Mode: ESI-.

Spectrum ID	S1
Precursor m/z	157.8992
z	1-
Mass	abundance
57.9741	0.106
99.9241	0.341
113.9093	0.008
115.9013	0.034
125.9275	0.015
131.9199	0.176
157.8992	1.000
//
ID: Reads as inorganic or metal-containing ion. (p = 0.80). Eluted at 69 s. CE 30.

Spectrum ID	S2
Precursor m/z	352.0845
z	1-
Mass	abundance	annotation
272.0988	0.032
272.1280	1.000	C16H18NO3- loss of SO3
352.0848	0.346	C16H18NO6S- (precursor)
//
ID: Likely formula C16H19NO6S ([M-H]-, ion C16H18NO6S-). This scan alone may not settle the call. (p = 0.89). Eluted at 64 s. CE 30.

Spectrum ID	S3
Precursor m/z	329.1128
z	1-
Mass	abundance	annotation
83.0485	0.065	C5H7O-
120.0802	0.098	C8H10N-
121.0516	0.057
122.0594	0.236	C7H8NO-
127.0381	0.052	C6H7O3-
132.0438	0.085	C8H6NO-
134.0595	0.119	C8H8NO-
136.0386	0.062	C7H6NO2-
136.0751	0.227	C8H10NO-
148.0392	0.078	C8H6NO2-
148.0751	1.000	C9H10NO-
149.0465	0.051
150.0544	0.334	C8H8NO2-
158.0594	0.060	C10H8NO-
160.0388	0.121	C9H6NO2-
166.0491	0.070	C8H8NO3-
201.0656	0.183	C11H9N2O2-
202.0740	0.053
227.0814	0.042	C13H11N2O2-
228.0887	0.057
229.0965	0.141	C13H13N2O2-
243.1131	0.228
249.0757	0.054	C13H13O5- loss of C4H4N2
257.0930	0.072
267.1130	0.101
270.0989	0.046
285.1226	0.153	C16H17N2O3- loss of CO2
329.1127	0.565	C17H17N2O5- (precursor)
//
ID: Tentative composition C17H17N2O5-. (p = 0.74). Eluted at 66 s. CE 30.

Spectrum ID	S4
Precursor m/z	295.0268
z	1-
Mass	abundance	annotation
215.0327	0.028
215.0698	1.000	C13H11O3- loss of SO3
295.0267	0.303	C13H11O6S- (precursor)
//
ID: Likely formula C13H12O6S ([M-H]-, ion C13H11O6S-). (p = 0.84). Eluted at 63 s. CE 30.

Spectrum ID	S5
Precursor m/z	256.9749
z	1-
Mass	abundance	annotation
177.0177	1.000	C9H5O4- loss of SO3
177.0538	0.300
256.9750	0.111	C9H5O7S- (precursor)
//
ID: Tentative composition C9H5O7S-. (p = 0.79). Eluted at 64 s. CE 30.
Candidates for C9H6O7S [M-H]-, with the chance of each: (7-hydroxy-2-oxochromen-6-yl) hydrogen sulfate, O=c1ccc2cc(OS(=O)(=O)O)c(O)cc2o1 (13%); something else (87%)

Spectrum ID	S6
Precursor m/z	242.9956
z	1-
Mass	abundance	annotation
163.0383	1.000	C9H7O3- loss of SO3
242.9954	0.260	C9H7O6S- (precursor)
//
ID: Likely formula C9H8O6S ([M-H]-, ion C9H7O6S-). (p = 0.77). Eluted at 64 s. CE 30.

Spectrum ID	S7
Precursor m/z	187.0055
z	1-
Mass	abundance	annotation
79.9557	0.322
80.9634	0.081	HO3S-
107.0485	0.933	C7H7O- (*Oc1ccc(C)cc1)
187.0055	1.000	C7H7O4S- (precursor)
//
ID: [M-H]- of C7H8O4S, probably p-Cresol sulfate, Cc1ccc(OS(=O)(=O)O)cc1. Likely class: Organic sulfuric acids and derivatives. (p = 0.74). Eluted at 66 s. CE 30.
Candidates for C7H8O4S [M-H]-, with the chance of each: p-Cresol sulfate, Cc1ccc(OS(=O)(=O)O)cc1 (74%); o-cresol sulfate, Cc1ccccc1OS(=O)(=O)O (5%); something else (21%)

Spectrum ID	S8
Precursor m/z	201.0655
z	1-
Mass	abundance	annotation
145.0745	0.006
158.0593	0.272	C10H8NO- loss of HNCO
160.0388	0.265	C9H6NO2- loss of C2H3N
173.0702	0.029	C10H9N2O- loss of CO
183.0999	0.006
201.0654	1.000	C11H9N2O2- (precursor)
//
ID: Likely formula C11H10N2O2 ([M-H]-, ion C11H9N2O2-). (p = 0.71). Eluted at 66 s. CE 30.

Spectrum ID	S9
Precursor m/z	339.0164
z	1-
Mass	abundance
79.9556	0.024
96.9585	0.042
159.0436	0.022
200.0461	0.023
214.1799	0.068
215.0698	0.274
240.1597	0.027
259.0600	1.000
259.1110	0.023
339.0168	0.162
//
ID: Ion formula C12H12NaO8S-; adduct and structure open. Another ion of the same compound would help confirm this. Eluted at 72 s. CE 30.

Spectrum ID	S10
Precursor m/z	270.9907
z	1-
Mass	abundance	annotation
191.0333	1.000	C10H7O4- loss of SO3
270.9906	0.264	C10H7O7S- (precursor)
//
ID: Ion formula C10H7O7S-; adduct and structure open. This scan alone may not settle the call. (p = 0.94). Eluted at 71 s. CE 30.

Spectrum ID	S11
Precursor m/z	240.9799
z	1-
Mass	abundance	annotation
161.0227	1.000	C9H5O3- loss of SO3
240.9798	0.254	C9H5O6S- (precursor)
//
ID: Tentatively Umbelliferone sulfate, O=c1ccc2ccc(OS(=O)(=O)O)cc2o1 or a related isomer (C9H6O6S, [M-H]-). (p = 0.53). Eluted at 68 s. CE 30.
Candidates for C9H6O6S [M-H]-, with the chance of each: Umbelliferone sulfate, O=c1ccc2ccc(OS(=O)(=O)O)cc2o1 (43%); something else (57%)

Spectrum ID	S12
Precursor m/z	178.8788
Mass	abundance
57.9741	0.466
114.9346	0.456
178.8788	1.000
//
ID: Reads as inorganic or metal-containing ion. This scan alone may not settle the call. (p = 0.74). Eluted at 68 s. CE 30.

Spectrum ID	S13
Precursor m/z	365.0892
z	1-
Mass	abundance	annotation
98.9773	0.055
111.1488	0.049
134.0599	0.069	C8H8NO-
136.0388	0.070	C7H6NO2-
136.0760	0.106	C8H10NO-
148.0752	0.566	C9H10NO-
150.0551	0.090	C8H8NO2-
155.1917	0.052
201.0653	0.064	C11H9N2O2-
233.1477	0.052
254.1050	0.349	C15H14N2O2-•
269.1292	0.085
270.0533	0.076
283.0684	0.049	C15H11N2O4- loss of C2H7ClO
285.0796	0.356
301.1436	0.052
313.1177	1.000	C17H17N2O4- loss of HClO
//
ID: Tentative composition C17H18ClN2O5-. Another ion of the same compound would help confirm this. (p = 0.72). Eluted at 67 s. CE 30.

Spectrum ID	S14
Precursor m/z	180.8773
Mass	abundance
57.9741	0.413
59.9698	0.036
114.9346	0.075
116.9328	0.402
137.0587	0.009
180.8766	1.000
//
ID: Reads as inorganic or metal-containing ion. (p = 0.80). Eluted at 69 s. CE 30.

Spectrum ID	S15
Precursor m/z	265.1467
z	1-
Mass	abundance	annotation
96.9584	0.384	HO4S-
221.0802	0.013
265.1466	1.000	C12H25O4S- (precursor)
//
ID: Tentatively Dodecyl sulfate, CCCCCCCCCCCCOS(=O)(=O)O or a related isomer (C12H26O4S, [M-H]-). Likely class: Organic sulfuric acids and derivatives. (p = 0.59). Eluted at 68 s. CE 30.
Candidates for C12H26O4S [M-H]-, with the chance of each: Dodecyl sulfate, CCCCCCCCCCCCOS(=O)(=O)O (59%); something else (41%)

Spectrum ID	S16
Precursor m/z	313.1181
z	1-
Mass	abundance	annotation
71.0123	0.020
96.0438	0.025
122.0594	0.059	C7H8NO-
124.0386	0.018
134.0595	0.044	C8H8NO-
146.0596	0.020
148.0747	0.044	C9H10NO-
201.1017	0.019
213.1023	0.033
226.1228	0.041	C15H16NO- loss of C2HNO3
227.1177	0.071	C14H15N2O- loss of C3H2O3
228.1020	0.019
233.0443	0.202
233.0807	0.027
236.0954	0.037
241.0969	0.133	C14H13N2O2- loss of C3H4O2
241.1328	0.030
242.1031	0.050
251.1175	0.121	C16H15N2O- loss of CH2O3
253.0977	0.041
254.1048	0.845	C15H14N2O2-•
255.1124	0.018
269.1283	0.261	C16H17N2O2- loss of CO2
283.1073	0.106	C16H15N2O3- loss of CH2O
298.0948	0.040
313.1180	1.000	C17H17N2O4- (precursor)
//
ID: Tentative composition C17H17N2O4-. This scan alone may not settle the call. (p = 0.89). Eluted at 66 s. CE 30.

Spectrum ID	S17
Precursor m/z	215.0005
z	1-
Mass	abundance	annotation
135.0184	0.022
135.0434	1.000	C8H7O2- loss of SO3
215.0004	0.579	C8H7O5S- (precursor)
//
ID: Likely formula C8H8O5S ([M-H]-, ion C8H7O5S-). This scan alone may not settle the call. (p = 0.81). Eluted at 64 s. CE 30.
Candidates for C8H8O5S [M-H]-, with the chance of each: 4-acetylphenyl hydrogen sulfate, CC(=O)c1ccc(OS(=O)(=O)O)cc1 (19%); 2,3-dihydro-1-benzofuran-4-yl hydrogen sulfate, O=S(=O)(O)Oc1cccc2c1CCO2 (8%); 3-acetylphenol sulfate, CC(=O)c1cccc(OS(=O)(=O)O)c1 (7%); something else (66%)

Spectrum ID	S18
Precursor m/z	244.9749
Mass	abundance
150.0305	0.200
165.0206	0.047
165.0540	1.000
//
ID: Ion formula C8H5O7S-; adduct and structure open. This scan alone may not settle the call. Some main peaks are unassigned, so the spectrum may be mixed. The spectrum may be mixed. Eluted at 63 s. CE 30.

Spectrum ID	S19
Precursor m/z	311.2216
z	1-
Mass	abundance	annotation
53.9552	0.033
139.1112	0.080	C9H15O-
169.2148	0.039
171.1007	0.333	C9H15O3-
183.0114	0.037
193.1211	0.041	C12H17O2-
197.1168	0.052	C11H17O3-
199.1817	0.168
211.1319	0.191	C12H19O3-
231.0648	0.310
293.2105	0.378	C18H29O3- loss of H2O
311.2213	1.000	C18H31O4- (precursor)
//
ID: Likely formula C18H32O4 ([M-H]-, ion C18H31O4-). Likely class: Fatty Acyls. (p = 0.94). Eluted at 70 s. CE 30.

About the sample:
Source: Homo sapiens
Mass spectrometer: Thermo Q Exactive Plus Orbitrap
Preparation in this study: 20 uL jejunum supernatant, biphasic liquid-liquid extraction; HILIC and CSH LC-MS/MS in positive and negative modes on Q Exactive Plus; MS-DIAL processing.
This injection: time: time point 14; material: jejunum lumen supernatant; method: HILIC, negative mode; factor: Time point 14
Dataset: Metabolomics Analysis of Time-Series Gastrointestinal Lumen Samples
